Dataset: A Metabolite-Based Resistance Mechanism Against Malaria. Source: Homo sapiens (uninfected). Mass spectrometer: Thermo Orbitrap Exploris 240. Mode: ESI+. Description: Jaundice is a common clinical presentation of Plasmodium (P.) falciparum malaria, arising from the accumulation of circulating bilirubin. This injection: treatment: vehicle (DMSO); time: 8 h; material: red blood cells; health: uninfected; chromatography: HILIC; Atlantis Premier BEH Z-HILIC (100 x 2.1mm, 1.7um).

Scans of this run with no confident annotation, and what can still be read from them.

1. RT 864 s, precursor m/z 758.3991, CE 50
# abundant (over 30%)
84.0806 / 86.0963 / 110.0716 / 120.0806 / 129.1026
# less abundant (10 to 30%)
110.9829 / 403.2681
By mass alone: 120.0806 C8H10N+, 110.0716 C5H8N3+, 86.0963 C5H12N+, 84.0806 C5H10N+. Possible markers: 120.0806 (phenylalanine immonium), 110.0716 (histidine immonium), 86.0963 (leucine or isoleucine immonium). The spectrum may be mixed.

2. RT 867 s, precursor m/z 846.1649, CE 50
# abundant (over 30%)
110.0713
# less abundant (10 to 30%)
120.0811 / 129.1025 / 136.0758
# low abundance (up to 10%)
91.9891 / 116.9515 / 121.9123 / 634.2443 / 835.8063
By mass alone: 136.0758 C8H10NO+, 129.1025 C6H13N2O+, 120.0811 C8H10N+, 110.0713 C5H8N3+. Possible markers: 120.0811 (phenylalanine immonium), 110.0713 (histidine immonium). The spectrum may be mixed.

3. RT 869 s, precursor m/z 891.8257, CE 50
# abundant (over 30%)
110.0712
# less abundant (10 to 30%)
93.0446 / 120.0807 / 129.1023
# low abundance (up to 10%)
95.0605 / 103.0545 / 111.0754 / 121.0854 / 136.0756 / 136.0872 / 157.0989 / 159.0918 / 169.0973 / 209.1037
By mass alone: 136.0756 C8H10NO+, 129.1023 C6H13N2O+, 120.0807 C8H10N+, 110.0712 C5H8N3+, 93.0446 C5H5N2+. Possible markers: 120.0807 (phenylalanine immonium), 110.0712 (histidine immonium). The spectrum may be mixed.

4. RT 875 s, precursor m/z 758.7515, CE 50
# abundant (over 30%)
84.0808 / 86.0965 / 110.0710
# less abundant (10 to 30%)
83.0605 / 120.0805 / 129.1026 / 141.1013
By mass alone: 129.1026 C6H13N2O+, 120.0805 C8H10N+, 110.0710 C5H8N3+, 86.0965 C5H12N+, 84.0808 C5H10N+. Possible markers: 120.0805 (phenylalanine immonium), 110.0710 (histidine immonium), 86.0965 (leucine or isoleucine immonium). The spectrum may be mixed.

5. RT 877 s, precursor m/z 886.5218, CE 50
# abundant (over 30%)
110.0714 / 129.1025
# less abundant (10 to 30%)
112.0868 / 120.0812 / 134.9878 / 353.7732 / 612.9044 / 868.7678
By mass alone: 129.1025 C6H13N2O+, 112.0868 C5H10N3+, 110.0714 C5H8N3+. Possible markers: 110.0714 (histidine immonium). The spectrum may be mixed.

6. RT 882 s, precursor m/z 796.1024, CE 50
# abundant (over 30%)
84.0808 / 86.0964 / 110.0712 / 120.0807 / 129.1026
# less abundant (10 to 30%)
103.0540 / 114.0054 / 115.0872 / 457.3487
By mass alone: 129.1026 C6H13N2O+, 120.0807 C8H10N+, 110.0712 C5H8N3+, 86.0964 C5H12N+, 84.0808 C5H10N+. Possible markers: 120.0807 (phenylalanine immonium), 110.0712 (histidine immonium), 86.0964 (leucine or isoleucine immonium). The spectrum may be mixed.

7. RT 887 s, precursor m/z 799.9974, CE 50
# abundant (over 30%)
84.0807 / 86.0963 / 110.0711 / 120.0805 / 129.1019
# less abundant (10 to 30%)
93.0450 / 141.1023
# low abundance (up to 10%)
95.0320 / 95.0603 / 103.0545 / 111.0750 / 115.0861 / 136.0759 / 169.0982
By mass alone: 129.1019 C6H13N2O+, 120.0805 C8H10N+, 110.0711 C5H8N3+, 86.0963 C5H12N+, 84.0807 C5H10N+. Possible markers: 120.0805 (phenylalanine immonium), 110.0711 (histidine immonium), 86.0963 (leucine or isoleucine immonium). The spectrum may be mixed.

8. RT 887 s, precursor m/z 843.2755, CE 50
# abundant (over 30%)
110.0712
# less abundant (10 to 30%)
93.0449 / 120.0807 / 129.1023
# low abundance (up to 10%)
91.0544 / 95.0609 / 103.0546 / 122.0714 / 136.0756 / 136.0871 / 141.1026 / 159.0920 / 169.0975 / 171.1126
By mass alone: 169.0975 C8H13N2O2+, 129.1023 C6H13N2O+, 120.0807 C8H10N+, 110.0712 C5H8N3+, 93.0449 C5H5N2+. Possible markers: 120.0807 (phenylalanine immonium), 110.0712 (histidine immonium). The spectrum may be mixed.

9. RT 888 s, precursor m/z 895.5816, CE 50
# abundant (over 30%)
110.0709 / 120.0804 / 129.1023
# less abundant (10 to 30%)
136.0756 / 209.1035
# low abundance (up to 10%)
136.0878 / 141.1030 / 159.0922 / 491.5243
By mass alone: 136.0756 C8H10NO+, 129.1023 C6H13N2O+, 120.0804 C8H10N+, 110.0709 C5H8N3+. Possible markers: 120.0804 (phenylalanine immonium), 110.0709 (histidine immonium). The spectrum may be mixed.

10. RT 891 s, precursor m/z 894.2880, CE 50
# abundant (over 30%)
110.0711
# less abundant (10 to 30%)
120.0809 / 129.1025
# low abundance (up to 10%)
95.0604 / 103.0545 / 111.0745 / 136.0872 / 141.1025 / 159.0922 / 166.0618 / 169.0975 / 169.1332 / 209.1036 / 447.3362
By mass alone: 141.1025 C7H13N2O+, 129.1025 C6H13N2O+, 120.0809 C8H10N+, 110.0711 C5H8N3+, 103.0545 C8H7+. Possible markers: 120.0809 (phenylalanine immonium), 110.0711 (histidine immonium). The spectrum may be mixed.

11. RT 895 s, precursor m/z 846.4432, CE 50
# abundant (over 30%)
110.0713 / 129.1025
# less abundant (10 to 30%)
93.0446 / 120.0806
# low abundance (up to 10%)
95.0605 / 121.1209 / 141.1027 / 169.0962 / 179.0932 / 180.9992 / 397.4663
By mass alone: 129.1025 C6H13N2O+, 120.0806 C8H10N+, 110.0713 C5H8N3+, 95.0605 C5H7N2+, 93.0446 C5H5N2+. Possible markers: 120.0806 (phenylalanine immonium), 110.0713 (histidine immonium). The spectrum may be mixed.

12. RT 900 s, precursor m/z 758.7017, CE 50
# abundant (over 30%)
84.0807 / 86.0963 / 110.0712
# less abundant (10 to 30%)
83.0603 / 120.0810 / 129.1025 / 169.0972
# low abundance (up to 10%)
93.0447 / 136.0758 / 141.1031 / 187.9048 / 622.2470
By mass alone: 129.1025 C6H13N2O+, 120.0810 C8H10N+, 110.0712 C5H8N3+, 86.0963 C5H12N+, 84.0807 C5H10N+. Possible markers: 120.0810 (phenylalanine immonium), 110.0712 (histidine immonium), 86.0963 (leucine or isoleucine immonium).

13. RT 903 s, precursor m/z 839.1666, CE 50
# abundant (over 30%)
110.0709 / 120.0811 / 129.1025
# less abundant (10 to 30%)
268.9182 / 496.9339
Tentative composition C25H43N7O17P3S+. What was isolated is the M+1 isotope of that ion. Estimated probability 0.77. The spectrum may be mixed.

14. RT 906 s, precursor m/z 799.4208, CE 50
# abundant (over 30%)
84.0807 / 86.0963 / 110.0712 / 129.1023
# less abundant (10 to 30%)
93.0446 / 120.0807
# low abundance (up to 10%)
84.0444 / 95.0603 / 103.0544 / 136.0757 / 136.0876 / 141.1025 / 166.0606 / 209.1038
By mass alone: 129.1023 C6H13N2O+, 120.0807 C8H10N+, 110.0712 C5H8N3+, 86.0963 C5H12N+, 84.0807 C5H10N+. Possible markers: 120.0807 (phenylalanine immonium), 110.0712 (histidine immonium), 86.0963 (leucine or isoleucine immonium). The spectrum may be mixed.

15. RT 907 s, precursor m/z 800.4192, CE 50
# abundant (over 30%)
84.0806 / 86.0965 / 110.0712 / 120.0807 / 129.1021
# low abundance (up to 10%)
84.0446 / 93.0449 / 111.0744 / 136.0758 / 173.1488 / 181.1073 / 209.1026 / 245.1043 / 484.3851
By mass alone: 129.1021 C6H13N2O+, 120.0807 C8H10N+, 110.0712 C5H8N3+, 86.0965 C5H12N+, 84.0806 C5H10N+. Possible markers: 120.0807 (phenylalanine immonium), 110.0712 (histidine immonium), 86.0965 (leucine or isoleucine immonium). The spectrum may be mixed.

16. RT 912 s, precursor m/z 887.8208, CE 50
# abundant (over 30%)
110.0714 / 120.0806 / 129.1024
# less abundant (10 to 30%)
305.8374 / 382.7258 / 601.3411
By mass alone: 129.1024 C6H13N2O+, 120.0806 C8H10N+, 110.0714 C5H8N3+. Possible markers: 120.0806 (phenylalanine immonium), 110.0714 (histidine immonium). The spectrum may be mixed.

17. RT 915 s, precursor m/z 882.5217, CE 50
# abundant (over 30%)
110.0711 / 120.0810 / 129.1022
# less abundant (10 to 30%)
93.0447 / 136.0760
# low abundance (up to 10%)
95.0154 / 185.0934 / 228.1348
By mass alone: 136.0760 C8H10NO+, 129.1022 C6H13N2O+, 120.0810 C8H10N+, 110.0711 C5H8N3+, 93.0447 C5H5N2+. Possible markers: 120.0810 (phenylalanine immonium), 110.0711 (histidine immonium). The spectrum may be mixed.

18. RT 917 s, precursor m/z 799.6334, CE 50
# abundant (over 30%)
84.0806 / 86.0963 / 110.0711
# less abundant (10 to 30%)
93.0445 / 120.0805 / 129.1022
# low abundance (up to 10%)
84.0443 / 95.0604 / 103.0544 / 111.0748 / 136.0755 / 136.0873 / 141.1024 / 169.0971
By mass alone: 129.1022 C6H13N2O+, 120.0805 C8H10N+, 110.0711 C5H8N3+, 86.0963 C5H12N+, 84.0806 C5H10N+. Possible markers: 120.0805 (phenylalanine immonium), 110.0711 (histidine immonium), 86.0963 (leucine or isoleucine immonium). The spectrum may be mixed.

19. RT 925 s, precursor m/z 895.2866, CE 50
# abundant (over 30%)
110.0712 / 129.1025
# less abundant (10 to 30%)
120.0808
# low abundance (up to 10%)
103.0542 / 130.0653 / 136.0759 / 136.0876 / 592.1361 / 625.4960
By mass alone: 136.0759 C8H10NO+, 129.1025 C6H13N2O+, 120.0808 C8H10N+, 110.0712 C5H8N3+, 103.0542 C8H7+. Possible markers: 120.0808 (phenylalanine immonium), 110.0712 (histidine immonium). The spectrum may be mixed.

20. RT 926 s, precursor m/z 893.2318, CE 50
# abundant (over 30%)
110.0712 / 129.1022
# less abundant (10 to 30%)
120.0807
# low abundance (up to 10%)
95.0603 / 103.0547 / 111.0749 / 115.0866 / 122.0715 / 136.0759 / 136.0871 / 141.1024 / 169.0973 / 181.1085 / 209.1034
By mass alone: 141.1024 C7H13N2O+, 136.0759 C8H10NO+, 129.1022 C6H13N2O+, 120.0807 C8H10N+, 110.0712 C5H8N3+. Possible markers: 120.0807 (phenylalanine immonium), 110.0712 (histidine immonium). The spectrum may be mixed.

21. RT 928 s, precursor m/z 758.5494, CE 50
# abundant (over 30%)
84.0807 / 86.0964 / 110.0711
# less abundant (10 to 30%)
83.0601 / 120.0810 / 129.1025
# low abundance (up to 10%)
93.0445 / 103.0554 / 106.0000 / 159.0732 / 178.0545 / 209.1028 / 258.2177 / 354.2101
By mass alone: 129.1025 C6H13N2O+, 120.0810 C8H10N+, 110.0711 C5H8N3+, 86.0964 C5H12N+, 84.0807 C5H10N+. Possible markers: 120.0810 (phenylalanine immonium), 110.0711 (histidine immonium), 86.0964 (leucine or isoleucine immonium).

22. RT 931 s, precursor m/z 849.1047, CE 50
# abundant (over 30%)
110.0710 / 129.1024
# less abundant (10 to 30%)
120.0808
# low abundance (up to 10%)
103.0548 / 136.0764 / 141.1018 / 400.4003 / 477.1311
By mass alone: 141.1018 C7H13N2O+, 129.1024 C6H13N2O+, 120.0808 C8H10N+, 110.0710 C5H8N3+. Possible markers: 120.0808 (phenylalanine immonium), 110.0710 (histidine immonium). The spectrum may be mixed.

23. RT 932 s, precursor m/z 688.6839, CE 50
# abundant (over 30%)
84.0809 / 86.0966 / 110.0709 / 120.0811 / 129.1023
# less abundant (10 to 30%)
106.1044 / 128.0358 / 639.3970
By mass alone: 129.1023 C6H13N2O+, 120.0811 C8H10N+, 110.0709 C5H8N3+, 86.0966 C5H12N+, 84.0809 C5H10N+. Possible markers: 120.0811 (phenylalanine immonium), 110.0709 (histidine immonium), 86.0966 (leucine or isoleucine immonium). The spectrum may be mixed.

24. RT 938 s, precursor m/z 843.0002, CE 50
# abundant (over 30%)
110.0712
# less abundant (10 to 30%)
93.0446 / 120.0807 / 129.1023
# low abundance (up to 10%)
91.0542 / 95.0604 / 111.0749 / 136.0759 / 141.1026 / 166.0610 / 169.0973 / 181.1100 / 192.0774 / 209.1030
By mass alone: 141.1026 C7H13N2O+, 129.1023 C6H13N2O+, 120.0807 C8H10N+, 110.0712 C5H8N3+, 93.0446 C5H5N2+. Possible markers: 120.0807 (phenylalanine immonium), 110.0712 (histidine immonium). The spectrum may be mixed.

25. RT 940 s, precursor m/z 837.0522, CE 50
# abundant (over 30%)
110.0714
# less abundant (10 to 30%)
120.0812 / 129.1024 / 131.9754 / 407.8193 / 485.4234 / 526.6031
By mass alone: 129.1024 C6H13N2O+, 110.0714 C5H8N3+. Possible markers: 110.0714 (histidine immonium). The spectrum may be mixed.

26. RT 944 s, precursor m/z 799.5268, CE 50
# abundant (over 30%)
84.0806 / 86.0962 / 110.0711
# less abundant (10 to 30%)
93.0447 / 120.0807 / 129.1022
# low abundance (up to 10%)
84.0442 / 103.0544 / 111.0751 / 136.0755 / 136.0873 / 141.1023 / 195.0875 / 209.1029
By mass alone: 129.1022 C6H13N2O+, 120.0807 C8H10N+, 110.0711 C5H8N3+, 86.0962 C5H12N+, 84.0806 C5H10N+. Possible markers: 120.0807 (phenylalanine immonium), 110.0711 (histidine immonium), 86.0962 (leucine or isoleucine immonium). The spectrum may be mixed.

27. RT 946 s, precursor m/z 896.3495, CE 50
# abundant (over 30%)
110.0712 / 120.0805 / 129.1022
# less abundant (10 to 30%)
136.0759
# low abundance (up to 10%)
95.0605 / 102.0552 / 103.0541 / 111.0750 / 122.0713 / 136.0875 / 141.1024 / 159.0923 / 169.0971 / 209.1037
By mass alone: 141.1024 C7H13N2O+, 136.0759 C8H10NO+, 129.1022 C6H13N2O+, 120.0805 C8H10N+, 110.0712 C5H8N3+. Possible markers: 120.0805 (phenylalanine immonium), 110.0712 (histidine immonium). The spectrum may be mixed.

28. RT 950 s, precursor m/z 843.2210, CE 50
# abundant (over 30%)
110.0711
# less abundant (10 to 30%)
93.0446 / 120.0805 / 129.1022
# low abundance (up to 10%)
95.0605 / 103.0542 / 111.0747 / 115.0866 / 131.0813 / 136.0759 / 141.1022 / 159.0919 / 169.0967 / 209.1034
By mass alone: 141.1022 C7H13N2O+, 129.1022 C6H13N2O+, 120.0805 C8H10N+, 110.0711 C5H8N3+, 93.0446 C5H5N2+. Possible markers: 120.0805 (phenylalanine immonium), 110.0711 (histidine immonium). The spectrum may be mixed.

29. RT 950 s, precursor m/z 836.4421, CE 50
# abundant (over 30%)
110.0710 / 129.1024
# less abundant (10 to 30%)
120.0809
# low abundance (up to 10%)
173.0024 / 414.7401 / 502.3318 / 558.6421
By mass alone: 129.1024 C6H13N2O+, 120.0809 C8H10N+, 110.0710 C5H8N3+. Possible markers: 120.0809 (phenylalanine immonium), 110.0710 (histidine immonium). The spectrum may be mixed.
